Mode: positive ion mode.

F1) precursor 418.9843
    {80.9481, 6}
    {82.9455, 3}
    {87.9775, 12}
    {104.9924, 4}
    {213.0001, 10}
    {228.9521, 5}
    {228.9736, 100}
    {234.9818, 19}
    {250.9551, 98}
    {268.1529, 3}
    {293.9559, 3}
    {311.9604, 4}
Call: Likely inorganic or metal-containing ion. Confidence 0.65. Retention 27 s.

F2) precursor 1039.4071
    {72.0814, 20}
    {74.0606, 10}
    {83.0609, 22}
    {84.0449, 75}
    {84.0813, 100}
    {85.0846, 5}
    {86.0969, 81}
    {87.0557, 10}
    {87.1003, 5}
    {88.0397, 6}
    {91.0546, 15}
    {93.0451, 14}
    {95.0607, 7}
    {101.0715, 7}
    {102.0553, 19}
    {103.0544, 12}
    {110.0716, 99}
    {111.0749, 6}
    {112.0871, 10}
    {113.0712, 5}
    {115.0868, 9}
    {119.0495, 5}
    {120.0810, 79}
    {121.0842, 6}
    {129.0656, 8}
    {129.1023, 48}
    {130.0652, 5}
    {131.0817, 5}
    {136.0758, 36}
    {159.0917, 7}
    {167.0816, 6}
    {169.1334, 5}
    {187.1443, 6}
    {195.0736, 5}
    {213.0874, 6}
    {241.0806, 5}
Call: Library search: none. No formula scored well. Fragments with one fitting formula: 159.0917 C10H11N2+, 129.0656 C5H9N2O2+, 120.0810 C8H10N+, 115.0868 C5H11N2O+, 112.0871 C5H10N3+, 110.0716 C5H8N3+, 103.0544 C8H7+, 102.0553 C4H8NO2+, 101.0715 C4H9N2O+, 95.0607 C5H7N2+, 93.0451 C5H5N2+, 91.0546 C7H7+, 88.0397 C3H6NO2+, 87.0557 C3H7N2O+, 86.0969 C5H12N+, 84.0813 C5H10N+, 84.0449 C4H6NO+, 83.0609 C4H7N2+, 74.0606 C3H8NO+, 72.0814 C4H10N+. Often a marker: 120.0810 (phenylalanine immonium), 110.0716 (histidine immonium), 91.0546 (benzyl or tropylium); isomers are possible. Retention 270 s.

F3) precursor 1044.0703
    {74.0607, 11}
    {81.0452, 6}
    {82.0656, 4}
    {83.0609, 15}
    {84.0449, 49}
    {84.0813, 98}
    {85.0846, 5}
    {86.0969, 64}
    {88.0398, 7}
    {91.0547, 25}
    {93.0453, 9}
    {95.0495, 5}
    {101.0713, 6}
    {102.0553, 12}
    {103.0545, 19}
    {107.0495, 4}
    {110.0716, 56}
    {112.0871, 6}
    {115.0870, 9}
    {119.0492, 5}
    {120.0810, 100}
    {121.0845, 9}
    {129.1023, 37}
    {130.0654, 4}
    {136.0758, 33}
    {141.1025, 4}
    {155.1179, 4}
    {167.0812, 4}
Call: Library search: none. No formula scored well. Fragments with one fitting formula: 120.0810 C8H10N+, 115.0870 C5H11N2O+, 112.0871 C5H10N3+, 110.0716 C5H8N3+, 103.0545 C8H7+, 102.0553 C4H8NO2+, 101.0713 C4H9N2O+, 93.0453 C5H5N2+, 91.0547 C7H7+, 88.0398 C3H6NO2+, 86.0969 C5H12N+, 84.0813 C5H10N+, 84.0449 C4H6NO+, 83.0609 C4H7N2+, 81.0452 C4H5N2+, 74.0607 C3H8NO+. Often a marker: 120.0810 (phenylalanine immonium), 110.0716 (histidine immonium), 91.0547 (benzyl or tropylium); isomers are possible. Retention 274 s.

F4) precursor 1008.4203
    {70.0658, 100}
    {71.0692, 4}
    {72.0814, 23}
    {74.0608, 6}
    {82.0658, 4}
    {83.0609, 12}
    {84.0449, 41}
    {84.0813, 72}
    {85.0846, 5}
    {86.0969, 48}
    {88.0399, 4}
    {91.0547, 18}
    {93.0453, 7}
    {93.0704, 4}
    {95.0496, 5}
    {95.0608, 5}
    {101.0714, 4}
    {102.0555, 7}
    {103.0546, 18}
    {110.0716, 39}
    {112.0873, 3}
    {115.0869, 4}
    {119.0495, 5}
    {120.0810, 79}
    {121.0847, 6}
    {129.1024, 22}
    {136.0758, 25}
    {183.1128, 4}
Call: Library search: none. No formula scored well. Fragments with one fitting formula: 120.0810 C8H10N+, 110.0716 C5H8N3+, 103.0546 C8H7+, 102.0555 C4H8NO2+, 93.0453 C5H5N2+, 91.0547 C7H7+, 86.0969 C5H12N+, 84.0813 C5H10N+, 84.0449 C4H6NO+, 83.0609 C4H7N2+, 74.0608 C3H8NO+, 72.0814 C4H10N+, 70.0658 C4H8N+. Often a marker: 120.0810 (phenylalanine immonium), 110.0716 (histidine immonium), 91.0547 (benzyl or tropylium); isomers are possible. Retention 276 s.

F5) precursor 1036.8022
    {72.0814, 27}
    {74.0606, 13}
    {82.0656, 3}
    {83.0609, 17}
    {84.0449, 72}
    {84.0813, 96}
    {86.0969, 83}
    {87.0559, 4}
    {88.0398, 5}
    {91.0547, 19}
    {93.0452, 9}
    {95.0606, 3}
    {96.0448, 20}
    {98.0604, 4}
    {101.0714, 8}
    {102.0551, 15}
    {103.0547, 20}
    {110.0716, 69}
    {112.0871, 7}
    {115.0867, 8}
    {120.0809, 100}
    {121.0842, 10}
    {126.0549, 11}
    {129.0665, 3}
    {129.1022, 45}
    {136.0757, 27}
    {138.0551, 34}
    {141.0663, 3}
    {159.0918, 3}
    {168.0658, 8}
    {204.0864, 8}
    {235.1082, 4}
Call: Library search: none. No formula scored well. Fragments with one fitting formula: 120.0809 C8H10N+, 115.0867 C5H11N2O+, 112.0871 C5H10N3+, 110.0716 C5H8N3+, 103.0547 C8H7+, 102.0551 C4H8NO2+, 101.0714 C4H9N2O+, 96.0448 C5H6NO+, 93.0452 C5H5N2+, 91.0547 C7H7+, 86.0969 C5H12N+, 84.0813 C5H10N+, 84.0449 C4H6NO+, 83.0609 C4H7N2+, 74.0606 C3H8NO+, 72.0814 C4H10N+. Often a marker: 120.0809 (phenylalanine immonium), 110.0716 (histidine immonium), 91.0547 (benzyl or tropylium); isomers are possible. Retention 305 s.

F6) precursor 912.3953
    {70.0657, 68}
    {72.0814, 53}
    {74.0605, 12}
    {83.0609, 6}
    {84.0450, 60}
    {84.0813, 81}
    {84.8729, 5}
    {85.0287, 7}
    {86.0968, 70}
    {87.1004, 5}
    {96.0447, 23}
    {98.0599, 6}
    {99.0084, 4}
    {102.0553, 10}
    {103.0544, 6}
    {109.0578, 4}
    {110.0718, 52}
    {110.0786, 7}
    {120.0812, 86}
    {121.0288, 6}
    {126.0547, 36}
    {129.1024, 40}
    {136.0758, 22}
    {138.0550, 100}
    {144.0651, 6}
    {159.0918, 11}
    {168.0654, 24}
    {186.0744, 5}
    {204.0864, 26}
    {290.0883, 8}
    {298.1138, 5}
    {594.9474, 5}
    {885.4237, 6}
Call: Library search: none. No formula scored well. Fragments with one fitting formula: 159.0918 C10H11N2+, 120.0812 C8H10N+, 103.0544 C8H7+, 102.0553 C4H8NO2+, 96.0447 C5H6NO+, 86.0968 C5H12N+, 85.0287 C4H5O2+, 84.0813 C5H10N+, 84.0450 C4H6NO+, 83.0609 C4H7N2+, 74.0605 C3H8NO+, 72.0814 C4H10N+, 70.0657 C4H8N+. Often a marker: 120.0812 (phenylalanine immonium), 86.0968 (leucine or isoleucine immonium), 84.0813 (lysine or pipecolate immonium); isomers are possible. Retention 308 s.

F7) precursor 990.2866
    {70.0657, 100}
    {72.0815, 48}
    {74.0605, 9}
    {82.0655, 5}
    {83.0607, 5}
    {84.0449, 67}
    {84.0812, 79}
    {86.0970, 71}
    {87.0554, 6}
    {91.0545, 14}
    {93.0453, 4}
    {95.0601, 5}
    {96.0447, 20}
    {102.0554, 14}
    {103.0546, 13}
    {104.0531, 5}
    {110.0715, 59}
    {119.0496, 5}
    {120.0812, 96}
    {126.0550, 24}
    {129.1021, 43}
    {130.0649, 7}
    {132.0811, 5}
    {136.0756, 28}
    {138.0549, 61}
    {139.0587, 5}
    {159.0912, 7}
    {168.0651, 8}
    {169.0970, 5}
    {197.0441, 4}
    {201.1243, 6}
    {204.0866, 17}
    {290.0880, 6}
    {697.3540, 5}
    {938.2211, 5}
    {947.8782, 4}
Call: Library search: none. No formula scored well. Fragments with one fitting formula: 130.0649 C9H8N+, 120.0812 C8H10N+, 110.0715 C5H8N3+, 103.0546 C8H7+, 102.0554 C4H8NO2+, 96.0447 C5H6NO+, 91.0545 C7H7+, 87.0554 C3H7N2O+, 86.0970 C5H12N+, 84.0812 C5H10N+, 84.0449 C4H6NO+, 83.0607 C4H7N2+, 82.0655 C5H8N+, 74.0605 C3H8NO+, 72.0815 C4H10N+, 70.0657 C4H8N+. Often a marker: 120.0812 (phenylalanine immonium), 110.0715 (histidine immonium), 86.0970 (leucine or isoleucine immonium); isomers are possible. Retention 318 s.

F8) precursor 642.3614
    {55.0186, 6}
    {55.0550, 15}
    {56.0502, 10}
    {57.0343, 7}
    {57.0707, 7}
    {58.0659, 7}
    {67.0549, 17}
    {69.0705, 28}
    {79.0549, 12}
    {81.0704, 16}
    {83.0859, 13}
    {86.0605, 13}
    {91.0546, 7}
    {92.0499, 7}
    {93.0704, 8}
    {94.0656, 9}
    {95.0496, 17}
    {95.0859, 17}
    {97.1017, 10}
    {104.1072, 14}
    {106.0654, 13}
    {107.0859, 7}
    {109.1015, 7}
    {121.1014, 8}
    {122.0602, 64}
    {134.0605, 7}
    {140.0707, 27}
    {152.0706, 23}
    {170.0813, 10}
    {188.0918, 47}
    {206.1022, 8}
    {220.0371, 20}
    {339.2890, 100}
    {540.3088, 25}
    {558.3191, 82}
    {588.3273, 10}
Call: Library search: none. Ranked ion formulas (unconfirmed): C29H57NO12P+ (100% of fragment height). Fragments with one fitting formula: 121.1014 C9H13+, 109.1015 C8H13+, 107.0859 C8H11+, 106.0654 C7H8N+, 104.1072 C5H14NO+, 97.1017 C7H13+, 95.0859 C7H11+, 95.0496 C6H7O+, 94.0656 C6H8N+, 93.0704 C7H9+, 92.0499 C6H6N+, 91.0546 C7H7+, 86.0605 C4H8NO+, 83.0859 C6H11+, 81.0704 C6H9+, 79.0549 C6H7+, 69.0705 C5H9+, 67.0549 C5H7+, 58.0659 C3H8N+, 57.0707 C4H9+, 57.0343 C3H5O+, 56.0502 C3H6N+, 55.0550 C4H7+, 55.0186 C3H3O+. Retention 389 s.

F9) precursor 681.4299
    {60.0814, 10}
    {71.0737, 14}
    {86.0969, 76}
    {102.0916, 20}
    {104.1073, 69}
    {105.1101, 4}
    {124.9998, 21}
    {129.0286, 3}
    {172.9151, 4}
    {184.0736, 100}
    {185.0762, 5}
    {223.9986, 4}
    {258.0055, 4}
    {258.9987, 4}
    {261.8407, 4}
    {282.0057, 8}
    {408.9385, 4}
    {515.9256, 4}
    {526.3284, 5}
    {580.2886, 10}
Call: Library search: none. No formula scored well. Fragments with one fitting formula: 104.1073 C5H14NO+, 102.0916 C5H12NO+, 86.0969 C5H12N+, 60.0814 C3H10N+. Often a marker: 104.1073 (choline); isomers are possible. Retention 431 s.

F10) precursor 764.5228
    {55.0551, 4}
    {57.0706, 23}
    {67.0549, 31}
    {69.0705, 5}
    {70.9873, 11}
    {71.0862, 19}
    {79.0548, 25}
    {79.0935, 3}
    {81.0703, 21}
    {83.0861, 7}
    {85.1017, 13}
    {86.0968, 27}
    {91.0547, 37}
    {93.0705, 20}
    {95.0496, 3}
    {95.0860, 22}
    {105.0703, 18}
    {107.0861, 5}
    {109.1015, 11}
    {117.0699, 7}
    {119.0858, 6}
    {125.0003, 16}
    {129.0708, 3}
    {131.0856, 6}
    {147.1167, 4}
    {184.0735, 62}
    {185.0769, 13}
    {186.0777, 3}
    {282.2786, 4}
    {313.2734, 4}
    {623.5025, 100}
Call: Ion formula probably C43H75NO8P+. Likely class: Glycerophospholipids. Confidence 0.76. Retention 492 s.
Peak formulas, by exact mass: 313.2734 = C19H37O3+ | 282.2786 = C18H36NO+ | 184.0735 = C5H15NO4P+ | 131.0856 = C10H11+ | 125.0003 = C2H6O4P+ | 119.0858 = C9H11+ | 117.0699 = C9H9+ | 109.1015 = C8H13+ | 107.0861 = C8H11+ | 105.0703 = C8H9+ | 95.0860 = C7H11+ | 93.0705 = C7H9+ | 91.0547 = C7H7+ | 86.0968 = C5H12N+ | 85.1017 = C6H13+ | 83.0861 = C6H11+ | 81.0703 = C6H9+ | 79.0548 = C6H7+ | 71.0862 = C5H11+ | 69.0705 = C5H9+ | 67.0549 = C5H7+ | 57.0706 = C4H9+ | 55.0551 = C4H7+

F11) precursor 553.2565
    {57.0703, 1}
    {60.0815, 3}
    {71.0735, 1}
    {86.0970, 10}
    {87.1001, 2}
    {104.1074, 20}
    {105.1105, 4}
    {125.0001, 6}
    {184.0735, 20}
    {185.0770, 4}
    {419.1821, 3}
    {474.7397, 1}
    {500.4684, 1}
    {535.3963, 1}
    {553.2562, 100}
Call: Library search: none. No formula scored well. Fragments with one fitting formula: 104.1074 C5H14NO+, 86.0970 C5H12N+, 60.0815 C3H10N+. Often a marker: 104.1074 (choline); isomers are possible. Retention 498 s.

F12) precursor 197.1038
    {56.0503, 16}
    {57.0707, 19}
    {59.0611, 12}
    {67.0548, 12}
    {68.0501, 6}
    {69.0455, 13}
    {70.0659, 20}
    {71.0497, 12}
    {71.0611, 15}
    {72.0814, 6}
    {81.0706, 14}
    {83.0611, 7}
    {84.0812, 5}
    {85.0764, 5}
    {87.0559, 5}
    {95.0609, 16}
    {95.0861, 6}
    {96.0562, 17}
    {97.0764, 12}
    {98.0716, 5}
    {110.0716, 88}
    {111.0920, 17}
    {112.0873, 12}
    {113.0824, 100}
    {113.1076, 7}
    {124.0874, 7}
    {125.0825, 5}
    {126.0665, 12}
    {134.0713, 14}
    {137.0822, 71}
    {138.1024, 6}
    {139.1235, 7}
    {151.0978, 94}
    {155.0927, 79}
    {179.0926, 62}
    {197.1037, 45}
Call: Ion formula probably C8H13N4O2+. Confidence 0.77. Retention 645 s.
Peak formulas, by exact mass: 197.1037 = C8H13N4O2+ precursor | 179.0926 = C8H11N4O+ (H2O lost) | 155.0927 = C6H11N4O+ (C2H2O lost) | 151.0978 = C7H11N4+ (CH2O2 lost) | 138.1024 = C7H12N3+ (CHNO2 lost) | 137.0822 = C6H9N4+ (C2H4O2 lost) | 134.0713 = C7H8N3+ (CH5NO2 lost) | 126.0665 = C5H8N3O+ (C3H5NO lost) | 125.0825 = C5H9N4+ (C3H4O2 lost) | 124.0874 = C6H10N3+ (C2H3NO2 lost) | 113.1076 = C6H13N2+ (C2N2O2 lost) | 113.0824 = C4H9N4+ (C4H4O2 lost) | 112.0873 = C5H10N3+ (C3H3NO2 lost) | 111.0920 = C6H11N2+ (C2H2N2O2 lost) | 110.0716 = C5H8N3+ (C3H5NO2 lost) | 98.0716 = C4H8N3+ (C4H5NO2 lost) | 97.0764 = C5H9N2+ | 96.0562 = C4H6N3+ | 95.0609 = C5H7N2+ | 87.0559 = C3H7N2O+ | 85.0764 = C4H9N2+ | 84.0812 = C5H10N+ | 83.0611 = C4H7N2+ | 81.0706 = C6H9+ | 72.0814 = C4H10N+ | 71.0611 = C3H7N2+ | 71.0497 = C4H7O+ | 70.0659 = C4H8N+ | 69.0455 = C3H5N2+ | 68.0501 = C4H6N+ | 67.0548 = C5H7+ | 59.0611 = C2H7N2+ | 57.0707 = C4H9+ | 56.0503 = C3H6N+

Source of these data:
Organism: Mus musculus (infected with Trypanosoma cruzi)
Instrument: Q Exactive
Preparation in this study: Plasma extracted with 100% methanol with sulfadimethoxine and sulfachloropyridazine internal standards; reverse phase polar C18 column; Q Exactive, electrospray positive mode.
Sample metadata: treatment: benznidazole; latitude and longitude as deposited: 35.19 N, 97.44 W; health: acute Chagas disease; extract: methanol (100%); material: blood plasma; method: polar C18, positive mode, Q Exactive
Project: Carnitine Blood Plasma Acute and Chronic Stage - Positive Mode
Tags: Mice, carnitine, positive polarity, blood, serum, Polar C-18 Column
